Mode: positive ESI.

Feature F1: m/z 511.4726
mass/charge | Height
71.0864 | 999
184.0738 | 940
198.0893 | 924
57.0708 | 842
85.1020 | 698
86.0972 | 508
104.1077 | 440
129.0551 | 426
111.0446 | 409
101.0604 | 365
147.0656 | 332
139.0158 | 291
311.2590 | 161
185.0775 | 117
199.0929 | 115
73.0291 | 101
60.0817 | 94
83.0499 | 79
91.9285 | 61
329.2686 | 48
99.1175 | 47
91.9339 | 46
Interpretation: Small ions: 85.1020 C6H13+, 71.0864 C5H11+, 57.0708 C4H9+. Observed at 4.2 min.

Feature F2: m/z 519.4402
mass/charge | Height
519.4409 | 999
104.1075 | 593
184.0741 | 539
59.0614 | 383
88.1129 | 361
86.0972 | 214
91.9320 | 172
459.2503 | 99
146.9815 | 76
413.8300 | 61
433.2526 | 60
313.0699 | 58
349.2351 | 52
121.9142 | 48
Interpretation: Small ions: 104.1075 C5H14NO+, 88.1129 C5H14N+, 59.0614 C2H7N2+. Often a marker: 104.1075 (choline); isomers are possible. Observed at 4.2 min.

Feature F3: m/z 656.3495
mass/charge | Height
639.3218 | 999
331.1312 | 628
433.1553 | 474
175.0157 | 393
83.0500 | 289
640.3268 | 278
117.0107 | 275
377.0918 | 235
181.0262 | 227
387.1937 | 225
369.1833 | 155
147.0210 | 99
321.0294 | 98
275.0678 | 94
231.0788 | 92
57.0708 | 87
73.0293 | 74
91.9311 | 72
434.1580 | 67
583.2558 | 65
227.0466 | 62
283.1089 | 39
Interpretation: Small ions: 73.0293 C3H5O2+, 57.0708 C4H9+. Observed at 4.3 min.

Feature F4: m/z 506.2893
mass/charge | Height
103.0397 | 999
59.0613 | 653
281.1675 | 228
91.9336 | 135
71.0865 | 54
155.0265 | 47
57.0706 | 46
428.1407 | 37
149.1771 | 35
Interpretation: Ion C25H45ClNO7+, likely [M+NH4]+ of C25H41ClO7; structure open. This scan alone may not settle the call. Estimated probability 0.85. Observed at 4.2 min.
Candidates for C25H41ClO7 [M+NH4]+, with the chance of each: CCCCCCCCCc1ccc(OCCOCCOCCOCCOCC(=O)O)c(Cl)c1 (in silico): 10%; something else: 90%

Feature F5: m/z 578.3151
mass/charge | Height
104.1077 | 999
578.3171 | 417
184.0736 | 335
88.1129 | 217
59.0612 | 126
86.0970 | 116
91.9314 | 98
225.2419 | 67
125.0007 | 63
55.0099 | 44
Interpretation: Small ions: 104.1077 C5H14NO+, 88.1129 C5H14N+, 59.0612 C2H7N2+. Often a marker: 104.1077 (choline); isomers are possible. Observed at 4.2 min.

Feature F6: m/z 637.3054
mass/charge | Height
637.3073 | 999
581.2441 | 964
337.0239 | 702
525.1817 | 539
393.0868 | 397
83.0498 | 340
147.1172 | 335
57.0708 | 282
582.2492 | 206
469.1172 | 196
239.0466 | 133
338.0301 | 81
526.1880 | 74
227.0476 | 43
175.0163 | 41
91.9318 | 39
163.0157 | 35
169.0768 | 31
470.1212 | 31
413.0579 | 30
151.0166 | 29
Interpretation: Ion formula probably C33H51O8P2+. Estimated probability 0.77. Observed at 4.2 min.

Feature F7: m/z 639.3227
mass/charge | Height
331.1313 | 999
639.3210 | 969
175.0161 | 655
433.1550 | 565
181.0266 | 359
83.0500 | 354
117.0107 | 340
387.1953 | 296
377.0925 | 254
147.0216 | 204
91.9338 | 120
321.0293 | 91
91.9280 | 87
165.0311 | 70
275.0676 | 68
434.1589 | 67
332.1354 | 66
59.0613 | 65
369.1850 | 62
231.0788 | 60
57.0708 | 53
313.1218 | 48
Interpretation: Small ions: 59.0613 C2H7N2+, 57.0708 C4H9+. Observed at 4.3 min.

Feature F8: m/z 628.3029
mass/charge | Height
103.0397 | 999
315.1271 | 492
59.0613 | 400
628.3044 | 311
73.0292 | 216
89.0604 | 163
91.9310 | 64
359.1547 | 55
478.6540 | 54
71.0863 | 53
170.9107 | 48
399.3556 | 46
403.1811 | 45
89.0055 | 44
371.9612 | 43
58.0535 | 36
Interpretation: Small ions: 103.0397 C4H7O3+, 73.0292 C3H5O2+, 59.0613 C2H7N2+. Observed at 4.3 min.

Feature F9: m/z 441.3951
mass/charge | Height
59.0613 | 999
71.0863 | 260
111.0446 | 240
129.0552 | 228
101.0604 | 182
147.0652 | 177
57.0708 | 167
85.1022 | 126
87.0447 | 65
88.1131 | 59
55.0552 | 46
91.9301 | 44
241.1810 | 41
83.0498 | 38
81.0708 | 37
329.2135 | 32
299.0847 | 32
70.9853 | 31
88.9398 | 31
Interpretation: Ion C27H53O4+, likely [M+H]+ of C27H52O4; structure open. Likely class: Fatty Acyls. Estimated probability 0.90. Observed at 4.2 min.
Candidates for C27H52O4 [M+H]+, with the chance of each: CCCCCCCCCCCCCOC(=O)CCCCC(=O)OCCCCCCCC (in silico): 14%; something else: 86%

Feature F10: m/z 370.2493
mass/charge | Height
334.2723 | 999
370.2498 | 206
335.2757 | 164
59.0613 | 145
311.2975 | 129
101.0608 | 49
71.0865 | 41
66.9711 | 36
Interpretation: Losses from the precursor: HCl to 334.2723. Small ions: 59.0613 C2H7N2+. Observed at 4.2 min.

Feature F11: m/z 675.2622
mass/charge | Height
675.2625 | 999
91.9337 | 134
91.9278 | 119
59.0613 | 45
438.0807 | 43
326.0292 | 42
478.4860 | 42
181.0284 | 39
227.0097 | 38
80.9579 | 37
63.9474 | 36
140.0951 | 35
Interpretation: Ion formula probably C33H50KO8P2+. Another ion of the same compound would help confirm this. Observed at 4.1 min.

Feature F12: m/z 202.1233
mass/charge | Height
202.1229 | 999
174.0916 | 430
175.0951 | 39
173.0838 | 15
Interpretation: Tentatively 6-ethoxy-2,4-dimethylquinoline, CCOc1ccc2nc(C)cc(C)c2c1 (C13H15NO, [M+H]+). Likely class: Quinolines and derivatives. Estimated probability 0.67. Observed at 4.3 min.
Candidates for C13H15NO [M+H]+, with the chance of each: 6-ethoxy-2,4-dimethylquinoline, CCOc1ccc2nc(C)cc(C)c2c1: 67%; something else: 33%

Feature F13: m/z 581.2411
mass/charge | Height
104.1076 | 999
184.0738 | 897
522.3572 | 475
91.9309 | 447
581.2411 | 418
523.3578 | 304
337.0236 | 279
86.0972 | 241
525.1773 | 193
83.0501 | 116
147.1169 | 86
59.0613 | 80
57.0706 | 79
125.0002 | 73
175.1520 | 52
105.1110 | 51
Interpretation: Small ions: 104.1076 C5H14NO+, 86.0972 C5H12N+, 59.0613 C2H7N2+. Often a marker: 104.1076 (choline); isomers are possible. Observed at 4.1 min.

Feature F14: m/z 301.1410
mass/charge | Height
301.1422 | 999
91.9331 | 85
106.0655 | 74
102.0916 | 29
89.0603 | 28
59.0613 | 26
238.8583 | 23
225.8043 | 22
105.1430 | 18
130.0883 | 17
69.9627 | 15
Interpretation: Small ions: 106.0655 C7H8N+, 89.0603 C4H9O2+, 59.0613 C2H7N2+. Often a marker: 89.0603 (polyethylene glycol unit); isomers are possible. Observed at 4.2 min.

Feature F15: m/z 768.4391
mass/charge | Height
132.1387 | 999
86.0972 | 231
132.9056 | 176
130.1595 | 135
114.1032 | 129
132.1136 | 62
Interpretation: Small ions: 132.1387 C7H18NO+, 130.1595 C8H20N+, 86.0972 C5H12N+. Often a marker: 86.0972 (leucine or isoleucine immonium); isomers are possible. Observed at 4.1 min.

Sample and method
Species: Homo sapiens
Instrument: Q-Exactive
Preparation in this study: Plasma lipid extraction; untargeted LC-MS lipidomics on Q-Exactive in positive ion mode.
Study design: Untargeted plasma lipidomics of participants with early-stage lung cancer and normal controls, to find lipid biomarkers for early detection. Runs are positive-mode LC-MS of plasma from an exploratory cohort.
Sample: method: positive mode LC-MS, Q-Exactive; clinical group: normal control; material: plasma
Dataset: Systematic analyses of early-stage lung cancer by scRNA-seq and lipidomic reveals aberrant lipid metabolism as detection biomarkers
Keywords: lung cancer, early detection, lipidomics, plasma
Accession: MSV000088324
